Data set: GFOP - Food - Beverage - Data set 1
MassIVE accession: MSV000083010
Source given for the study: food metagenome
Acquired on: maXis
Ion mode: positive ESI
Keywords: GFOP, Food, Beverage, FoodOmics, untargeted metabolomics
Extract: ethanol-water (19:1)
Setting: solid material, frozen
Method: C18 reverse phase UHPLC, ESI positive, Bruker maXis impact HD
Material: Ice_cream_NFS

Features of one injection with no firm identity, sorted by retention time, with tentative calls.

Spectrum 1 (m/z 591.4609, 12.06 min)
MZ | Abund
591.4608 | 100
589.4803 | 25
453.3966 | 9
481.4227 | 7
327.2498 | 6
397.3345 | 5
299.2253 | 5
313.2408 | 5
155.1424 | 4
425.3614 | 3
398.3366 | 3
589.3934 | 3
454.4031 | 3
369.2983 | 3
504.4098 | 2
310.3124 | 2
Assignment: Fragments: 327.2498 C17H36NaO4+, 155.1424 C10H19O+. Ion formula C34H64NaO6+; adduct and structure open.

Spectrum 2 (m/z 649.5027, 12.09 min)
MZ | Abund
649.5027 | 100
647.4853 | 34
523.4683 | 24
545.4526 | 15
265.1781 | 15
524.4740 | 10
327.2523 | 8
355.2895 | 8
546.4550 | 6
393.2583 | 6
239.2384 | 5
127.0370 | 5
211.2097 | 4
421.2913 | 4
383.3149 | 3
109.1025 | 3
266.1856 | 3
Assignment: Ion formula probably C37H70NaO7+. A better scan would help confirm this.

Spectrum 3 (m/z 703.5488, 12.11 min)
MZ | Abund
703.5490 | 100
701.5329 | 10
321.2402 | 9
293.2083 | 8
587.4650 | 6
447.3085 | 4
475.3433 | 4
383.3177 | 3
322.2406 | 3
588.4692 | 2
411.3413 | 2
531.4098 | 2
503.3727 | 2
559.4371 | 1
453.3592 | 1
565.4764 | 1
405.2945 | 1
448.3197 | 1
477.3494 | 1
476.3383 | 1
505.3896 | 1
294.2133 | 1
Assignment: Ion formula probably C41H76NaO7+.

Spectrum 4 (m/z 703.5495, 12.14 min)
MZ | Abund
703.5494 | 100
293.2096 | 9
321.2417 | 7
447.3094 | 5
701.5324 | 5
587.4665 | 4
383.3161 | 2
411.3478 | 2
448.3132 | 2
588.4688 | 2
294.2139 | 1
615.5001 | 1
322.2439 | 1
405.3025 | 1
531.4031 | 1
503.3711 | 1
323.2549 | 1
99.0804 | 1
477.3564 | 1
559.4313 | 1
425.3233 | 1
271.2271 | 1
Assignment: Ion formula probably C41H76NaO7+.

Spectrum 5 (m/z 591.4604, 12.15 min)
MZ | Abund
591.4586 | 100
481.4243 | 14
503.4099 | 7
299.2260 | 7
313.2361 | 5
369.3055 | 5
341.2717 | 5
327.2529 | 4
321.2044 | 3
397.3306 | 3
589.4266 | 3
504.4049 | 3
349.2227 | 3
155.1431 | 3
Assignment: Ion formula probably C34H64NaO6+.

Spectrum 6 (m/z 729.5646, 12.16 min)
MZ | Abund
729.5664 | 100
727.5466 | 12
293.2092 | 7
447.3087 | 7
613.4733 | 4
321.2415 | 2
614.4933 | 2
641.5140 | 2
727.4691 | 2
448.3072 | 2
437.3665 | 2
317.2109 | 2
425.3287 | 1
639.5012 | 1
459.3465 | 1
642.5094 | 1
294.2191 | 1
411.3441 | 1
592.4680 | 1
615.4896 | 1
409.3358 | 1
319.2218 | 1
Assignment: Ion formula probably C43H78NaO7+.

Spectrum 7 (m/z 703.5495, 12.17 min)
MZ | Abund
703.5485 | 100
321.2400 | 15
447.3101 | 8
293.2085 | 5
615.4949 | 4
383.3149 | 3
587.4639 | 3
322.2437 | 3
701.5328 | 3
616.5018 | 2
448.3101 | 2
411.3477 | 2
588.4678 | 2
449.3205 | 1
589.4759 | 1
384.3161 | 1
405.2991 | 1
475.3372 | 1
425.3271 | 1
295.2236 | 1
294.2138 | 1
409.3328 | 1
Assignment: Ion formula probably C41H76NaO7+.

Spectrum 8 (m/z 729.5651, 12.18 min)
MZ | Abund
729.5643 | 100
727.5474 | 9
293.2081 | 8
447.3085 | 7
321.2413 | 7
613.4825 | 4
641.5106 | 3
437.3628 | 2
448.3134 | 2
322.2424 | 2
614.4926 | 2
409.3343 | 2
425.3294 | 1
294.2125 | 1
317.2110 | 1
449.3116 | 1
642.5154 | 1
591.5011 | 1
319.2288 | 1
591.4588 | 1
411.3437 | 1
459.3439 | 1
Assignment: Ion formula probably C43H78NaO7+.

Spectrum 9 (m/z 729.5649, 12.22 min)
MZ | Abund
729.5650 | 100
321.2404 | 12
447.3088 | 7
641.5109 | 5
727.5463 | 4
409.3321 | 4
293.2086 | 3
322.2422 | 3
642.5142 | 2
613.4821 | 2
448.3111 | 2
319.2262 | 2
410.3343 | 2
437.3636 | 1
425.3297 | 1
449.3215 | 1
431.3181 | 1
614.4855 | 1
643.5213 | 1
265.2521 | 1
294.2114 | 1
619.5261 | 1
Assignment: Main product ions: 613.4821 C37H66NaO5+, 409.3321 C25H45O4+, 321.2404 C18H34NaO3+, 293.2086 C16H30NaO3+. Ion formula probably C43H78NaO7+.

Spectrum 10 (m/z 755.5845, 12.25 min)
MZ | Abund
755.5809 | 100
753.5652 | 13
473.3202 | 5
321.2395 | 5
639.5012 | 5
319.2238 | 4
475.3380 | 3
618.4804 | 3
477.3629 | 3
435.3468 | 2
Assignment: Ion formula probably C45H80NaO7+.

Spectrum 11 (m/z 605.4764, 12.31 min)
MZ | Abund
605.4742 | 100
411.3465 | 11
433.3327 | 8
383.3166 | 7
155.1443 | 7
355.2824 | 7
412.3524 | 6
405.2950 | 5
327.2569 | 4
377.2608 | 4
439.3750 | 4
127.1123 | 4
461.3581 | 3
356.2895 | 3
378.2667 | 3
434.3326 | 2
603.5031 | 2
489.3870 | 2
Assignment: Ion formula C35H66NaO6+; adduct and structure open. A better scan would help confirm this.

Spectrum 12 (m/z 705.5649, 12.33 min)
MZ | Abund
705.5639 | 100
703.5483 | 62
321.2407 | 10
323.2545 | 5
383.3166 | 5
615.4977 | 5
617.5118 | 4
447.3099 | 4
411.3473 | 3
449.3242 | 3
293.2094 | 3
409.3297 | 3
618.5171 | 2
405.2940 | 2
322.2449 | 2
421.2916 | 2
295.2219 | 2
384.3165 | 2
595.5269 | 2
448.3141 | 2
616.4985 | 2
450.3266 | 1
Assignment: Ion formula probably C41H78NaO7+. A better scan would help confirm this.

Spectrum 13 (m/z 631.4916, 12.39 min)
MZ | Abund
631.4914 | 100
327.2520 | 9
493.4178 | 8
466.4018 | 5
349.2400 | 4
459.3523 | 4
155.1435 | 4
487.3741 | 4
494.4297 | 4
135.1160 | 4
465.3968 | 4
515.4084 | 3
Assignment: Fragment formulas: 327.2520 C19H35O4+, 155.1435 C10H19O+. Ion formula probably C37H68NaO6+.

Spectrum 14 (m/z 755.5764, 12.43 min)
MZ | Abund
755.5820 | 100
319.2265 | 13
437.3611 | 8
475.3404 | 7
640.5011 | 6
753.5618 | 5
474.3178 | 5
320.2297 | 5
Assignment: Ion formula probably C45H80NaO7+.

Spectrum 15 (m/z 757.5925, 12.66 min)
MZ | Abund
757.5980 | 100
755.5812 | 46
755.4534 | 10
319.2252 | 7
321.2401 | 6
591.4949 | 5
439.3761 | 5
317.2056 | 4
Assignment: Ion formula probably C45H82NaO7+. A better scan would help confirm this.

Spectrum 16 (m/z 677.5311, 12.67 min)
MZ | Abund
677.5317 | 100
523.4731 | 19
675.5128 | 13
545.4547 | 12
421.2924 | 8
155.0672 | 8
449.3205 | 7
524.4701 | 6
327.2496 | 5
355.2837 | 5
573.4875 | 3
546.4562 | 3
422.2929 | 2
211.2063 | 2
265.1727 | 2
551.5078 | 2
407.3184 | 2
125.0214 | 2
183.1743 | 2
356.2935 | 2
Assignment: Ion formula probably C39H74NaO7+.

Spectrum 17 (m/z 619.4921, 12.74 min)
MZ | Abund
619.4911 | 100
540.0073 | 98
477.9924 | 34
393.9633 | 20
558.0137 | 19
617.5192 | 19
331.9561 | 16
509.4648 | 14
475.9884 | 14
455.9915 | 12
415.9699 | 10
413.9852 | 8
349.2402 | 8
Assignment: Ion formula C36H68NaO6+; adduct and structure open. A better scan would help confirm this. Some main peaks are unassigned, so the spectrum may be mixed.

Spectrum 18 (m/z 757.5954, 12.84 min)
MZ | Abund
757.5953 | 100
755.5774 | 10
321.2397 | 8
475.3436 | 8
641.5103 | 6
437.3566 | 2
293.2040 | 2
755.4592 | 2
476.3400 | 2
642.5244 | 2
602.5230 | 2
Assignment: Main product ions: 641.5103 C39H70NaO5+, 321.2397 C18H34NaO3+. Ion formula C45H82NaO7+; adduct and structure open.

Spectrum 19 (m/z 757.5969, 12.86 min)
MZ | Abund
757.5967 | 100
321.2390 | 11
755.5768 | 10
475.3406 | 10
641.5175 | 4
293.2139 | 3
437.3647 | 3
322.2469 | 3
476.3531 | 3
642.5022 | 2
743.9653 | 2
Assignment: Ion formula probably C45H82NaO7+.

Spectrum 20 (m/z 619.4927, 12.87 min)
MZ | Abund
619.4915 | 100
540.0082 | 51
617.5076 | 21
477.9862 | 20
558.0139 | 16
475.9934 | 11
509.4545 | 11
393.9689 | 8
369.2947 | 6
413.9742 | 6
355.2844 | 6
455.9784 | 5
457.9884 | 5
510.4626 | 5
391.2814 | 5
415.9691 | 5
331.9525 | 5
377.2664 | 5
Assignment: Fragments: 391.2814 C22H40NaO4+, 377.2664 C21H38NaO4+, 355.2844 C21H39O4+. Ion formula C36H68NaO6+; adduct and structure open. Some main peaks are unassigned, so the spectrum may be mixed.

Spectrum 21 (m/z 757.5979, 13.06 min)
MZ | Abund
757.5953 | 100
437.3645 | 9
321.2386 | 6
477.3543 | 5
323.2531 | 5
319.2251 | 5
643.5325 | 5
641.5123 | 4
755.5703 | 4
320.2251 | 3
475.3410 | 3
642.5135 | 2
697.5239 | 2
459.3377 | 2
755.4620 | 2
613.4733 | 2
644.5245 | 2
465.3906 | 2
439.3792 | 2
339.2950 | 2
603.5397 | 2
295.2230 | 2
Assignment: Ion formula probably C45H82NaO7+. A better scan would help confirm this.
